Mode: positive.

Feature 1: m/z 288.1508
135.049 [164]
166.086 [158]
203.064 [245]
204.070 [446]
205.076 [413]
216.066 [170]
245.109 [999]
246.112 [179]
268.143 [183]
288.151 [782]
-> [M+H]+ of C16H18FN3O, probably 1-cyclopropyl-6-fluoro-7-piperazin-1-ylquinolin-4-one, O=c1ccn(C2CC2)c2cc(N3CCNCC3)c(F)cc12. Class: Quinolines and derivatives. RT = 201 s.
Structure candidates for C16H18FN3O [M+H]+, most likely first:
  1-cyclopropyl-6-fluoro-7-piperazin-1-ylquinolin-4-one, O=c1ccn(C2CC2)c2cc(N3CCNCC3)c(F)cc12: 70%
  none of these: 30%
Assigned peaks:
  288.151: C16H19FN3O+ precursor
  268.143: C16H18N3O+
  245.109: C14H14FN2O+
  205.076: C11H10FN2O+
  204.070: C11H9FN2O+•

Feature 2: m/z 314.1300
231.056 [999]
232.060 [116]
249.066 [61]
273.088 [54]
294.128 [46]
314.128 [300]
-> Ion formula probably C17H17FN3O2+. Another ion of the same compound would help confirm this. RT = 201 s.
Assigned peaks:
  314.128: C17H17FN3O2+ precursor
  231.056: C12H8FN2O2+

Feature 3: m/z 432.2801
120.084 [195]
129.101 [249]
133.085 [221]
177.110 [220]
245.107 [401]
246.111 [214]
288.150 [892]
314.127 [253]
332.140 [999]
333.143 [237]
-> The ion is C18H42NO10+. A better scan would help confirm this. Much of the strong signal is not assigned to this ion. RT = 204 s

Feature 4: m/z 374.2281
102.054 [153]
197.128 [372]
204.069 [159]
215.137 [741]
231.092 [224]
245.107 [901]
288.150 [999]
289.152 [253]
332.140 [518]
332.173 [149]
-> Ion formula probably C17H32N3O6+. A better scan would help confirm this. RT = 208 s

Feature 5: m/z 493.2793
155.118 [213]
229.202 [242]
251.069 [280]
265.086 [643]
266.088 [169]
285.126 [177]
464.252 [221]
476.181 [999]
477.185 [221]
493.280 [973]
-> The ion is C28H37N4O4+. A better scan would help confirm this. RT = 209 s.
Assigned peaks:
  493.280: C28H37N4O4+ precursor
  464.252: C27H34N3O4+
  285.126: C21H17O+
  265.086: C17H13O3+
  251.069: C16H11O3+
  229.202: C11H25N4O+
  155.118: C8H15N2O+

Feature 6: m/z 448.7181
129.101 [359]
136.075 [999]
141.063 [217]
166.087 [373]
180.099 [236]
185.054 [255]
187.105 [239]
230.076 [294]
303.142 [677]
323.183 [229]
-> Low-mass fragments fit 166.087 C9H12NO2+. Formula: undetermined. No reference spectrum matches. RT = 209 s

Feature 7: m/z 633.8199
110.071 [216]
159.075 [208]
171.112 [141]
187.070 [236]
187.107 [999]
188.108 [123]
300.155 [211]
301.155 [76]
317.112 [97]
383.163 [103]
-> Low-mass fragments fit 171.112 C8H15N2O2+, 159.075 C6H11N2O3+, 110.071 C5H8N3+. Formula: undetermined. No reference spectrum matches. RT = 210 s

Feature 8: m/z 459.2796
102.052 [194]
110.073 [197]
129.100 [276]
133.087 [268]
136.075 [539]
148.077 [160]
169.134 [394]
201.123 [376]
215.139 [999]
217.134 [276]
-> Ion formula probably C20H43O11+. A better scan would help confirm this. Much of the strong signal is not assigned to this ion. RT = 216 s

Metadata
Listed for the study as a whole: Homo sapiens, Rattus norvegicus
Mass spectrometer: maXis
Preparation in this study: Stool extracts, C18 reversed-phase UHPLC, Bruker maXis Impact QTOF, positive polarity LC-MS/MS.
Run details: method: C18 RP-UHPLC, positive mode, Bruker maXis Impact; material: stool
Title: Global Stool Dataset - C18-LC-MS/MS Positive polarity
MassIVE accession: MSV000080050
